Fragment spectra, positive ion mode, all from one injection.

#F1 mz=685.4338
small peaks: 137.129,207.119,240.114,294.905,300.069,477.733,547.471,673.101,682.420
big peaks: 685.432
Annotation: Ion formula probably C42H63NaO4P+. This ion alone may not settle the call. Retention time: 9.0 min.

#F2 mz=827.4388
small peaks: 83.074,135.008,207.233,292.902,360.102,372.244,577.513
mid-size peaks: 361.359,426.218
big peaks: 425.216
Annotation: Ion formula probably C40H68NaO16+. Retention time: 7.9 min.

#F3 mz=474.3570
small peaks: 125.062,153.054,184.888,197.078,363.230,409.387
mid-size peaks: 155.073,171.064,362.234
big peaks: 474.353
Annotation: Ion formula probably C29H48NO4+. Retention time: 9.8 min.

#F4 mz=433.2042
small peaks: 110.072,125.106 [C7H13N2+],130.053
mid-size peaks: 146.063,170.060 [C11H8NO+],189.075,200.073,205.096 [C11H13N2O2+],227.066 [C9H11N2O5+]
big peaks: 188.071 [C11H10NO2+]
Annotation: Ion formula probably C21H29N4O6+. This scan alone may not settle the call. Retention time: 2.3 min.

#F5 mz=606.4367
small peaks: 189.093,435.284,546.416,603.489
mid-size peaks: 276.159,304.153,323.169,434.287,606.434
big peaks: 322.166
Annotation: Losses from the precursor: C2H4O2 to 546.416. Retention time: 10.1 min.

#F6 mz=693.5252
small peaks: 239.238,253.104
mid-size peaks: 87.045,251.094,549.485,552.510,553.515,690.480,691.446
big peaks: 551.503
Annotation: Tentatively the lipid PE 32:0 (C37H74NO8P, [M+H]+). The selected precursor is its M+1 isotope peak. Retention time: 10.2 min.

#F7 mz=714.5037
small peaks: 83.026,95.085 [C7H11+],141.172,265.256,575.577,576.502
mid-size peaks: 109.102 [C8H13+],164.004,575.503
big peaks: 577.516 [C35H70NaO4+]
Annotation: Tentatively the lipid PE 32:0 (C37H74NO8P, [M+Na]+). Retention time: 8.1 min.

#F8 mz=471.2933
small peaks: 115.084,183.151,212.156,245.135,287.069
mid-size peaks: 130.051,147.077 [C5H11N2O3+],226.153,227.105
big peaks: 244.130
Annotation: Ion C21H39N6O6+, likely [M+H]+ of C21H38N6O6; structure open. This scan alone may not settle the call. Retention time: 0.6 min.
Structure candidates for C21H38N6O6 [M+H]+, most likely first: CC(C)C(NC(=O)C(N)CCCCN)C(=O)N1CCCC1C(=O)NC(CCC(N)=O)C(=O)O (in silico): 13%; not listed: 87%

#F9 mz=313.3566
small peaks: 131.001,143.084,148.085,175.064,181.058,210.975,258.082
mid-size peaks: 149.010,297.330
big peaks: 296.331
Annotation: Ion formula probably C20H45N2+. This scan alone may not settle the call. Some main peaks are unassigned, so the spectrum may be mixed. Retention time: 7.2 min.

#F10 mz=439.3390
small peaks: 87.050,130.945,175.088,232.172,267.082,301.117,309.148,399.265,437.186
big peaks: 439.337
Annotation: Ion formula probably C24H48NaO5+. This ion alone may not settle the call. Retention time: 9.7 min.

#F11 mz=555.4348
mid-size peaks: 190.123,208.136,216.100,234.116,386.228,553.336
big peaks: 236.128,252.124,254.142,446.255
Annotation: Ion formula probably C31H59N2O6+. This ion alone may not settle the call. Retention time: 9.7 min.

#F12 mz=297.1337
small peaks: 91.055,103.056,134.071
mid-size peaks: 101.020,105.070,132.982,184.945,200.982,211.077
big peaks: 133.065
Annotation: Ion formula probably C15H21O6+. Retention time: 5.8 min.

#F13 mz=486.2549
small peaks: 178.099,228.097 [C9H14N3O4+]
mid-size peaks: 86.094,131.121,143.082 [C6H11N2O2+],152.106 [C9H14NO+],208.094,246.117 [C8H16N5O4+],269.074
big peaks: 245.111
Annotation: Ion formula probably C21H36N5O8+. The call may need more than this one scan. Retention time: 2.6 min.

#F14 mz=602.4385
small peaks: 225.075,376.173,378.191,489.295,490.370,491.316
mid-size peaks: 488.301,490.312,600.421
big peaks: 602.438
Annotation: Ion formula probably C34H61NNaO6+. This scan alone may not settle the call. Retention time: 10.4 min.

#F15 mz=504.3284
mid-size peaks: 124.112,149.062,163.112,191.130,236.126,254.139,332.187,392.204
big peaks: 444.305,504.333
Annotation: Losses from the precursor: C2H4O2 to 444.305. By mass alone: 163.112 C11H15O+, 124.112 C8H14N+. Retention time: 8.8 min.

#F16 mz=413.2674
small peaks: 121.108,190.023,212.973,226.931,230.189,302.141
mid-size peaks: 171.003,189.017
big peaks: 301.141 [C16H22NaO4+],413.267 [C24H38NaO4+ precursor]
Annotation: [M+Na]+ of C24H38O4; a weak lead is Diisooctyl phthalate, CC(C)CCCCCOC(=O)c1ccccc1C(=O)OCCCCCC(C)C or something close to it. Retention time: 9.8 min.
Structure candidates for C24H38O4 [M+Na]+, most likely first: Dioctyl Phthalate, CCCCCCCCOC(=O)c1ccccc1C(=O)OCCCCCCCC: 30%; Diisooctyl phthalate, CC(C)CCCCCOC(=O)c1ccccc1C(=O)OCCCCCC(C)C: 25%; CCCCCCC(C)OC(=O)c1ccccc1C(=O)OC(C)CCCCCC: 6%; not listed: 39%

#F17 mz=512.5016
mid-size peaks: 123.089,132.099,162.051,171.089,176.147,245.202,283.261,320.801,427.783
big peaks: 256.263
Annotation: Ion formula probably C32H66NO3+. This scan alone may not settle the call. Some main peaks are unassigned, so the spectrum may be mixed. Retention time: 10.0 min.

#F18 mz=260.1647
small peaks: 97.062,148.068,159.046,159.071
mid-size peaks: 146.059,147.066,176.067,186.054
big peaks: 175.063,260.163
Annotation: The ion is C16H22NO2+. This scan alone may not settle the call. Retention time: 9.1 min.

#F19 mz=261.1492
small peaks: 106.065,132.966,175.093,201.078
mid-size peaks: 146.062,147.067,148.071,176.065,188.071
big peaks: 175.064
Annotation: Ion formula probably C16H21O3+. This scan alone may not settle the call. Some main peaks are unassigned, so the spectrum may be mixed. Retention time: 9.8 min.

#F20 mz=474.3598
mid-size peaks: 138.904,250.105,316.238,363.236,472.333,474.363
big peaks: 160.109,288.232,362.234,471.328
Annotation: Ion formula probably C29H48NO4+. This scan alone may not settle the call. Retention time: 10.3 min.

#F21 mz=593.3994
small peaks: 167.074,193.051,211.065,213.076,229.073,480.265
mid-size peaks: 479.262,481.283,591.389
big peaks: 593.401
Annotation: Ion formula probably C32H58NaO8+. This scan alone may not settle the call. Retention time: 10.1 min.

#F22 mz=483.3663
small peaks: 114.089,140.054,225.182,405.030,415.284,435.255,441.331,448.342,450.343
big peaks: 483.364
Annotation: Ion formula probably C26H52NaO6+. This ion alone may not settle the call. Retention time: 9.7 min.

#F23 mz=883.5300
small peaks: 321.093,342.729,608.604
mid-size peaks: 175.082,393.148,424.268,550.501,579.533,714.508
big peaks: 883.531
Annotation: Ion formula probably C45H81NaO13P+. This ion alone may not settle the call. Retention time: 9.5 min.

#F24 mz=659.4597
small peaks: 333.144,577.455
mid-size peaks: 269.148,495.262,547.335 [C28H48N2NaO7+],551.329,599.440,600.438,607.391
big peaks: 659.459 [C36H64N2NaO7+ precursor]
Annotation: Ion C36H64N2NaO7+, likely [M+Na]+ of C36H64N2O7; structure open. This scan alone may not settle the call. Retention time: 9.8 min.

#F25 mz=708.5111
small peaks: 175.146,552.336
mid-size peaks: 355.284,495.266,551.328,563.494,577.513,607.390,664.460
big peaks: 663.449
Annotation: Losses from the precursor: C2H7N to 663.449. Retention time: 9.7 min.

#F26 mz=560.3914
small peaks: 179.070 [C10H11O3+],181.119 [C9H18NaO2+],236.128 [C13H18NO3+],336.142 [C15H23NNaO6+],446.255,449.270,558.375
mid-size peaks: 197.080 [C10H13O4+],448.265 [C23H39NNaO6+]
big peaks: 560.390 [C31H55NNaO6+ precursor]
Annotation: Ion formula probably C31H55NNaO6+. This scan alone may not settle the call. Retention time: 9.6 min.

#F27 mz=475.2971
small peaks: 138.088,147.119,307.158,308.112,364.174,419.236 [C24H36O4P+ loss of C4H8]
mid-size peaks: 252.050,363.175
big peaks: 251.047,307.110 [C16H20O4P+]
Annotation: Ion C28H44O4P+, likely [M+H]+ of C28H43O4P; structure open. This scan alone may not settle the call. Retention time: 8.4 min.
Structure candidates for C28H43O4P [M+H]+, most likely first: CC(C)(C)CC(C)(C)c1ccc(OP(=O)(O)Oc2ccc(C(C)(C)CC(C)(C)C)cc2)cc1: 24%; bis(4-octylphenyl) hydrogen phosphate, CCCCCCCCc1ccc(OP(=O)(O)Oc2ccc(CCCCCCCC)cc2)cc1: 3%; bis(2,4-ditert-butylphenyl) hydrogen phosphate, CC(C)(C)c1ccc(OP(=O)(O)Oc2ccc(C(C)(C)C)cc2C(C)(C)C)c(C(C)(C)C)c1: 3%; not listed: 70%

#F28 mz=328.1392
small peaks: 91.056,99.087,103.055 [C8H7+],132.079 [C9H10N+],132.110,143.058,220.157,244.098 [C14H14NO3+ loss of CH8O4]
mid-size peaks: 166.084
big peaks: 120.081 [C8H10N+]
Annotation: Ion C15H22NO7+, likely [M+H]+ of C15H21NO7; structure open. Likely class: Carboxylic acids and derivatives. This scan alone may not settle the call. Retention time: 0.7 min.

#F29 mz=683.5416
small peaks: 134.982,256.100,304.905,343.068,355.218,355.269,357.112,623.197
mid-size peaks: 354.266
big peaks: 353.264 [C19H38NaO4+]
Annotation: The ion is C38H76NaO8+. This scan alone may not settle the call. Retention time: 8.4 min.

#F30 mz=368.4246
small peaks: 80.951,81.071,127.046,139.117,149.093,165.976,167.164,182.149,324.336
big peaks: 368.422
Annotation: Ion formula probably C25H54N+. This scan alone may not settle the call. Retention time: 9.9 min.

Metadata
Species named by the depositors: Homo sapiens
Acquired on: maXis
Preparation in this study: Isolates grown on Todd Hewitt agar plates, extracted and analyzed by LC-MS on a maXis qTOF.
Medium: Todd Hewitt agar
Material: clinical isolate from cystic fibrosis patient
Project: CF Strains Todd Hewitt Agar
